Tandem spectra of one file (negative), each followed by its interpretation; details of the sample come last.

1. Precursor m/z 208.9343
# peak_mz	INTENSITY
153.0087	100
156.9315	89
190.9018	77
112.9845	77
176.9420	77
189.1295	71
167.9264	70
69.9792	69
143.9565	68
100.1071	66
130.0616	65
Likely inorganic or metal-containing ion. Estimated probability 0.65. RT = 28.0 min Energy setting: 30.

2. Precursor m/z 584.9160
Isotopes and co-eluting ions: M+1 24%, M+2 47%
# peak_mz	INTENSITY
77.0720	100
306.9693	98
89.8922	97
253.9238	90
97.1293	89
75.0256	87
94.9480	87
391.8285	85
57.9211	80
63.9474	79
Likely inorganic or metal-containing ion. Estimated probability 0.65. RT = 27.7 min Energy setting: 30.

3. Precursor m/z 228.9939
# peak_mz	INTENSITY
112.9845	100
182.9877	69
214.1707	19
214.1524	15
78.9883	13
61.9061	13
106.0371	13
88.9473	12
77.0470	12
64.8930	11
Best ion formula, uncertain: C4H3F6O4-. Estimated probability 0.65. The spectrum may be mixed. RT = 28.0 min Energy setting: 30.

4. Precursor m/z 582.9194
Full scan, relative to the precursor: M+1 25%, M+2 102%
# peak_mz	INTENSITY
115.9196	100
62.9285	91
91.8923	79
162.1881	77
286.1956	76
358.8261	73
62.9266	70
Likely inorganic or metal-containing ion. Estimated probability 0.65. RT = 28.4 min Energy setting: 30.

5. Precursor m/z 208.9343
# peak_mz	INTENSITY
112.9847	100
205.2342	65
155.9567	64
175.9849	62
Likely inorganic or metal-containing ion. Estimated probability 0.65. RT = 28.8 min Energy setting: 30.

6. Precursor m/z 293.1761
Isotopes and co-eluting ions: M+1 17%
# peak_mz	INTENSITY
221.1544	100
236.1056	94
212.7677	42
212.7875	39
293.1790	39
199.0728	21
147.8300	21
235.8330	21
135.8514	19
Best ion formula, uncertain: C17H25O4-. Estimated probability 0.81. RT = 28.8 min Energy setting: 30.

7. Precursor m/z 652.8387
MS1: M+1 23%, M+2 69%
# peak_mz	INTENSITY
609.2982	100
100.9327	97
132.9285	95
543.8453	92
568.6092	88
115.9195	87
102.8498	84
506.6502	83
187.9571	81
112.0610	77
Likely inorganic or metal-containing ion. Estimated probability 0.65. RT = 28.6 min Energy setting: 30.

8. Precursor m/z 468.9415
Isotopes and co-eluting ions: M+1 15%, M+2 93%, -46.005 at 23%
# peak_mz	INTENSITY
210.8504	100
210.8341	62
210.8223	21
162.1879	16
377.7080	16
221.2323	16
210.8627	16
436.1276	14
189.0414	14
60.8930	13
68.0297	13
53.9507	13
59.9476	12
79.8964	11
Likely inorganic or metal-containing ion. Estimated probability 0.65. RT = 28.7 min Energy setting: 30.

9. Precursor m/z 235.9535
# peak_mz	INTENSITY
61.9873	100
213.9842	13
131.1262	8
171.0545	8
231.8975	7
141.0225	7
Likely inorganic or metal-containing ion. Estimated probability 0.65. RT = 27.2 min Energy setting: 30.

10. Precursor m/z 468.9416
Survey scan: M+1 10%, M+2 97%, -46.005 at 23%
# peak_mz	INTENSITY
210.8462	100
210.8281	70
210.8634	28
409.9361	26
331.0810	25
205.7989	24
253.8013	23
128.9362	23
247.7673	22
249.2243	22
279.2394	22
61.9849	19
Likely inorganic or metal-containing ion. Estimated probability 0.65. RT = 28.4 min Energy setting: 30.

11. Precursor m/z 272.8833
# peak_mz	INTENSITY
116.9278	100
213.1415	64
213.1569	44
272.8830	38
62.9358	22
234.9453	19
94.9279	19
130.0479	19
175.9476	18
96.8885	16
Likely inorganic or metal-containing ion. Estimated probability 0.65. RT = 26.8 min Energy setting: 30.

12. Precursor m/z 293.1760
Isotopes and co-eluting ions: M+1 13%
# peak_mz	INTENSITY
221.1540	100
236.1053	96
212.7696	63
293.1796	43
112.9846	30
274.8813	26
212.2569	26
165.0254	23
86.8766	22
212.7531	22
Likely formula C17H26O4 ([M-H]-, ion C17H25O4-). RT = 27.2 min Energy setting: 30.

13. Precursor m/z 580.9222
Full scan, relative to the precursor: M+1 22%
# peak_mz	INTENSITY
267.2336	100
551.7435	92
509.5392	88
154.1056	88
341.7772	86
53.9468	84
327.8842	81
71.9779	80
Likely inorganic or metal-containing ion. Estimated probability 0.65. RT = 28.8 min Energy setting: 30.

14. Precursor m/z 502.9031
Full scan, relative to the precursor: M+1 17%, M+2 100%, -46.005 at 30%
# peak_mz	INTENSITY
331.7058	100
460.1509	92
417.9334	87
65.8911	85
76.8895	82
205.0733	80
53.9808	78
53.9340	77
Likely inorganic or metal-containing ion. Estimated probability 0.65. RT = 28.4 min Energy setting: 30.

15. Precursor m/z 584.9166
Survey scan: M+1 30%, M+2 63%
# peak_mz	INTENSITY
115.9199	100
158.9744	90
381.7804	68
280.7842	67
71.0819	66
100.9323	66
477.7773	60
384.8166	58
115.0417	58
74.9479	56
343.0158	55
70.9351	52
Likely inorganic or metal-containing ion. Estimated probability 0.65. RT = 28.6 min Energy setting: 30.

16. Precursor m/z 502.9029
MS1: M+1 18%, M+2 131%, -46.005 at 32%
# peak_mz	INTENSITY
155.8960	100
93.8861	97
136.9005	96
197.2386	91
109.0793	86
Likely inorganic or metal-containing ion. Estimated probability 0.65. RT = 29.0 min Energy setting: 30.

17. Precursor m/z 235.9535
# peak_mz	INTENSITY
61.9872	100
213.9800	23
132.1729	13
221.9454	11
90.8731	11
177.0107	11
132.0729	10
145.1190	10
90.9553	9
Likely inorganic or metal-containing ion. Estimated probability 0.65. RT = 28.4 min Energy setting: 30.

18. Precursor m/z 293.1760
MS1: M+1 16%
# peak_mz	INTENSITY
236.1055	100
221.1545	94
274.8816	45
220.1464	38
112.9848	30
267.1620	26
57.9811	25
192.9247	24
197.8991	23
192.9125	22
Likely formula C17H26O4 ([M-H]-, ion C17H25O4-). A better scan would help confirm this. Estimated probability 0.86. RT = 28.4 min Energy setting: 30.

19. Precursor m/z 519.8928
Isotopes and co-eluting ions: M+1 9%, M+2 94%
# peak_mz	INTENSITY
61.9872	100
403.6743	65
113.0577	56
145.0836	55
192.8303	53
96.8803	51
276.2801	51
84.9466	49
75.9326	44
Likely inorganic or metal-containing ion. Estimated probability 0.65. RT = 28.8 min Energy setting: 30.

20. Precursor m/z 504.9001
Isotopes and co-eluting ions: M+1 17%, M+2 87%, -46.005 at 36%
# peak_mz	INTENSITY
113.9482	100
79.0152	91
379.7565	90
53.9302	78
Likely inorganic or metal-containing ion. Estimated probability 0.65. RT = 28.8 min Energy setting: 30.

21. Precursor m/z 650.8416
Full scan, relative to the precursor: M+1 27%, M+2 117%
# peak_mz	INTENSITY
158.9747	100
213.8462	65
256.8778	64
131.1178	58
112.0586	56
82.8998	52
Likely inorganic or metal-containing ion. Estimated probability 0.65. RT = 28.8 min Energy setting: 30.

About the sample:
Instrument: Thermo Q Exactive HF-X Orbitrap
Study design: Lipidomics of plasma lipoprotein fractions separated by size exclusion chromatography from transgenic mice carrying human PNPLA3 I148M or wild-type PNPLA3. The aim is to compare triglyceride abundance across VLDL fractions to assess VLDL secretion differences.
Run type: pooled QC
Method: reversed phase C30, polarity switching
Sample metadata: sec fraction: QC Pool; sample source: Plasma VLDL Fraction; material: Blood (plasma)
Title: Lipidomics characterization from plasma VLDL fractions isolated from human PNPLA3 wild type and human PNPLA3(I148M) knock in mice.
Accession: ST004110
